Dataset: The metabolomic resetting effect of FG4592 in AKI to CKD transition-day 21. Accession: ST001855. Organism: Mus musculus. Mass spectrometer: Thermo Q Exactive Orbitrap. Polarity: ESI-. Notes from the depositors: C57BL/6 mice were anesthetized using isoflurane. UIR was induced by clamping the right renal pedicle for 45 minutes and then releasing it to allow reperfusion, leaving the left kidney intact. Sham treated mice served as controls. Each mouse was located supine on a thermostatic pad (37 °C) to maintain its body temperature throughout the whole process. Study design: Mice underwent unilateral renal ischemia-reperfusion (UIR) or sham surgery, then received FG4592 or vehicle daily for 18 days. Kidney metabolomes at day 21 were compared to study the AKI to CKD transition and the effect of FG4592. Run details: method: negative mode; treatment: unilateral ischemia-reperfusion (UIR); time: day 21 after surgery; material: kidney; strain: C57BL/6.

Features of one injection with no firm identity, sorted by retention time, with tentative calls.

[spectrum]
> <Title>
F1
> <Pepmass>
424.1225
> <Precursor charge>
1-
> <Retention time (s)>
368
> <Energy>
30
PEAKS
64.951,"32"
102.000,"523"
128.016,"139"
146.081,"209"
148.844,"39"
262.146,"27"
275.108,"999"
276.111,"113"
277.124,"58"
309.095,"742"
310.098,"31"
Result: Candidate ion formulas, none certain: C20H26NO5S2- (96% of fragment height).

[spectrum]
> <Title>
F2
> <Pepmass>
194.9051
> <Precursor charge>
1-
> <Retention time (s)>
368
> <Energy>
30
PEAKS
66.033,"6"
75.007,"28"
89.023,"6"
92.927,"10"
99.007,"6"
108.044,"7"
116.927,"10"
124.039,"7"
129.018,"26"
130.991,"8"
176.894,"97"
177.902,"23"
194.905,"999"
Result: Reads as inorganic or metal-containing ion.

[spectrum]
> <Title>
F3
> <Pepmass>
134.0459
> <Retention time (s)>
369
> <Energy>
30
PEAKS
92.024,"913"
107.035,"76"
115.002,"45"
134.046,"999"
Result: No annotation.

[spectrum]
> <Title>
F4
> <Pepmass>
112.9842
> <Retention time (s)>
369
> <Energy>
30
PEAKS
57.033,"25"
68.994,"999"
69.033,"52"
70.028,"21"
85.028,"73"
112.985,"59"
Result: Likely Trifluoroacetic acid, O=C(O)C(F)(F)F (C2HF3O2, [M-H]-). Class: Carboxylic acids and derivatives.
Chance of each structure for C2HF3O2 [M-H]-: 82% Trifluoroacetic acid, O=C(O)C(F)(F)F; 18% other
Peak formulas, by exact mass: 112.985 precursor; 68.994 CF3-

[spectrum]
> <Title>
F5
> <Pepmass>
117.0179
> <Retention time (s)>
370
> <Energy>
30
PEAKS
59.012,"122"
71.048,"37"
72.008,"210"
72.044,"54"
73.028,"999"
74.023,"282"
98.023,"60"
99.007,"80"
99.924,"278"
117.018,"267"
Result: Losses from the precursor: CO2 to 73.028. Candidate ion formulas, none certain: C4H5O4- (43% of fragment height). The first would be C4H6O4 as [M-H]-. Assuming C4H5O4-: main product ions: 99.007 C4H3O3-, 73.028 C3H5O2-, 59.012 C2H3O2-. The spectrum may be mixed.

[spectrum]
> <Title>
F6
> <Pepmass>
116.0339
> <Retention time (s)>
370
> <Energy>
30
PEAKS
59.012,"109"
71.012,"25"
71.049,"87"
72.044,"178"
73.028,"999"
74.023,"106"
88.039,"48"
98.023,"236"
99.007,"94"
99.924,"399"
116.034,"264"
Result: Losses from the precursor: HNCO to 73.028. Low-mass fragments fit 74.023 C2H4NO2-, 73.028 C3H5O2-, 72.044 C3H6NO-, 59.012 C2H3O2-. The spectrum may be mixed.

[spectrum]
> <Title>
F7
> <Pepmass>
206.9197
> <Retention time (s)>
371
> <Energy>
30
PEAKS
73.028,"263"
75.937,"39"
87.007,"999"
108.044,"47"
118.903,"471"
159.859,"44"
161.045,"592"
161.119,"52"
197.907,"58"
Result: Best ion formula, uncertain: C4H4Cl3O3-. What was isolated is the M+2 isotope of that ion. The spectrum may be mixed.

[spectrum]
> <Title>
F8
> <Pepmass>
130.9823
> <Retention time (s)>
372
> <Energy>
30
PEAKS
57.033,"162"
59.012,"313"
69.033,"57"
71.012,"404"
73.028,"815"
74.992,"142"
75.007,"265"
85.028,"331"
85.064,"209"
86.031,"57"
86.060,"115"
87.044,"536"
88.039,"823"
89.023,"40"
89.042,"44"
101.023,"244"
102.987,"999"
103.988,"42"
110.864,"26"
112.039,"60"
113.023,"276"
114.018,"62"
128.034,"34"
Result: Losses from the precursor: CO to 102.987. The spectrum may be mixed.

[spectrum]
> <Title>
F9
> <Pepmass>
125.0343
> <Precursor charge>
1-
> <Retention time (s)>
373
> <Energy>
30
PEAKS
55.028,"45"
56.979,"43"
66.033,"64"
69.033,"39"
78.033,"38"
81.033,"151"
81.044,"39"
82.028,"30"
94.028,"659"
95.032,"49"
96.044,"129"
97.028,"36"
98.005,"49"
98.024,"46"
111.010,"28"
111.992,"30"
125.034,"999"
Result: C5H5N2O2-; most likely C5H6N2O2 as [M-H]-. No structure assigned.

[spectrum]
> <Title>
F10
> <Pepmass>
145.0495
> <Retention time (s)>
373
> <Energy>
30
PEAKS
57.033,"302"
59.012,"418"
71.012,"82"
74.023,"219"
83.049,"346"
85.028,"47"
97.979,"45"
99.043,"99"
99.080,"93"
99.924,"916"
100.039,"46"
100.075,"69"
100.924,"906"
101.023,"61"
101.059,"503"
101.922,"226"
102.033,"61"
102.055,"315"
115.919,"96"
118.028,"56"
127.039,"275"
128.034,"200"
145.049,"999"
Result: Losses from the precursor: H2O to 127.039, CO2 to 101.059. Low-mass fragments fit 71.012 C3H3O2-, 59.012 C2H3O2-, 57.033 C3H5O-. The spectrum may be mixed.

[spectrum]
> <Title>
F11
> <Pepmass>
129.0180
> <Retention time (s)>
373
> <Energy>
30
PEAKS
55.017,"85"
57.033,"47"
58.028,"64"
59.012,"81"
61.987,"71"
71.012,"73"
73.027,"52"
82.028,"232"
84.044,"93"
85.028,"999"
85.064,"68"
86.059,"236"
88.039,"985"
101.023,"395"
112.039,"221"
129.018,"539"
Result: Best ion formula, uncertain: C5H5O4-. Another ion of the same compound would help confirm this. The spectrum may be mixed.

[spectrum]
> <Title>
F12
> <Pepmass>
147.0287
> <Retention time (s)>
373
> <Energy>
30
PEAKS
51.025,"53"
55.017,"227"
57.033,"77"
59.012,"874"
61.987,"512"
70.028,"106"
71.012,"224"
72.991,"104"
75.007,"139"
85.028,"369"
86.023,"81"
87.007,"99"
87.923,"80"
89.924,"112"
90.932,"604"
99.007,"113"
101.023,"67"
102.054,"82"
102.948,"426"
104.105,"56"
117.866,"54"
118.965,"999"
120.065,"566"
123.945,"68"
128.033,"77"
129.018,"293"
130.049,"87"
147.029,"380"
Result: Best ion formula, uncertain: C5H7O5-. The spectrum may be mixed.

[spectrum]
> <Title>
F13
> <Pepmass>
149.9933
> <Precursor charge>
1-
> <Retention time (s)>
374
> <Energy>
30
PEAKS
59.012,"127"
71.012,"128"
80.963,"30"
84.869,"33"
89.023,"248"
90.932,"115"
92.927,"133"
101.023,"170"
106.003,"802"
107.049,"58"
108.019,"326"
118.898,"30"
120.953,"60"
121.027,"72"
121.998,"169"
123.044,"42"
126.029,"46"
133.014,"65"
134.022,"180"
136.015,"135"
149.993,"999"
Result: Losses from the precursor: CO to 121.998, CO2 to 106.003. Low-mass fragments fit 89.023 C3H5O3-, 71.012 C3H3O2-, 59.012 C2H3O2-.

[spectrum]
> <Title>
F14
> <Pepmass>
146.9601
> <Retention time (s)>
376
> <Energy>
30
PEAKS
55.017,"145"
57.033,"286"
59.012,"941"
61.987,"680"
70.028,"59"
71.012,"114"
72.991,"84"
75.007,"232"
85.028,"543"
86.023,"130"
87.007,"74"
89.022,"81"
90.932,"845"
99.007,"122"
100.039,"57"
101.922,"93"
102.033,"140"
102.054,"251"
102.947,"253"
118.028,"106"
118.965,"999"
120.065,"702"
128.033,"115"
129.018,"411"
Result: Losses from the precursor: CO to 118.965. Low-mass fragments fit 72.991 C2HO3-. The spectrum may be mixed.

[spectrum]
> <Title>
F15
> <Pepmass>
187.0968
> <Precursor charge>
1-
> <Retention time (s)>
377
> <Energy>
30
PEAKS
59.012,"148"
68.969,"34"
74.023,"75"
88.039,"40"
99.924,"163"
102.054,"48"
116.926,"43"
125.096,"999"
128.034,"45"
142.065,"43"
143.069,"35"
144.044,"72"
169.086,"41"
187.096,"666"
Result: [M-H]- of C9H16O4; best candidate, uncertain: Azelaic acid, O=C(O)CCCCCCCC(=O)O.
Chance of each structure for C9H16O4 [M-H]-: 53% Azelaic acid, O=C(O)CCCCCCCC(=O)O; 6% 3-ethylheptanedioic acid, CCC(CCCC(=O)O)CC(=O)O; 5% 3,4-dimethylheptanedioic acid, CC(CCC(=O)O)C(C)CC(=O)O; 36% other
Peak formulas, by exact mass: 187.096 precursor; 169.086 C9H13O3-; 125.096 C8H13O-; 59.012 C2H3O2-

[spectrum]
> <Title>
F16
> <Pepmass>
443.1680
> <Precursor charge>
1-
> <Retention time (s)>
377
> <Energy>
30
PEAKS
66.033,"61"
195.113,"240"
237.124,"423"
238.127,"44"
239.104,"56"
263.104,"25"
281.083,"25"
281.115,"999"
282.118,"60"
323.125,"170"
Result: Losses from the precursor: C6H10O5 to 281.115. Candidate ion formulas, none certain: C19H27N2O10- (97% of fragment height).

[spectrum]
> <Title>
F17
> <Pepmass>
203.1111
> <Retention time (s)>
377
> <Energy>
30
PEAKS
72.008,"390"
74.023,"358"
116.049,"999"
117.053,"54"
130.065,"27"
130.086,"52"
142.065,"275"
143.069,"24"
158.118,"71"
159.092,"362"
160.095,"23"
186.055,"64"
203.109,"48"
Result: C9H16NO4-; most likely C9H17NO4 as [M-H]-. No structure assigned. Class: Carboxylic acids and derivatives. What was isolated is the M+1 isotope of that ion. The spectrum may be mixed.

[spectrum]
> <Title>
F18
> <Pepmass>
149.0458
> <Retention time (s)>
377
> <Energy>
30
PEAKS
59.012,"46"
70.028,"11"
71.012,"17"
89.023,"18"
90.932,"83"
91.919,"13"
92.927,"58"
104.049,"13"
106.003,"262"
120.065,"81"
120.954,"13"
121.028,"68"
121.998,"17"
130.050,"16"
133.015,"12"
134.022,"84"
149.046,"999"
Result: Best ion formula, uncertain: C6H5N4O-.
Peak formulas, by exact mass: 149.046 precursor; 106.003 C4N3O-

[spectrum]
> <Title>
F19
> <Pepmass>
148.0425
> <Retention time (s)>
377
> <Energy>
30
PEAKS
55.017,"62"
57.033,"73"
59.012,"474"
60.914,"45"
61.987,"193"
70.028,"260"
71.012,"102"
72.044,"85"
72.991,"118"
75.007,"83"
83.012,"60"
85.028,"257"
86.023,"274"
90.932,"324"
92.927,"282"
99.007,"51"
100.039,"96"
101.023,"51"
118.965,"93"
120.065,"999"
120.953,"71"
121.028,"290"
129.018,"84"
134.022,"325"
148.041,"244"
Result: Low-mass fragments fit 86.023 C3H4NO2-, 72.044 C3H6NO-, 71.012 C3H3O2-, 70.028 C3H4NO-, 59.012 C2H3O2-, 57.033 C3H5O-, 55.017 C3H3O-.
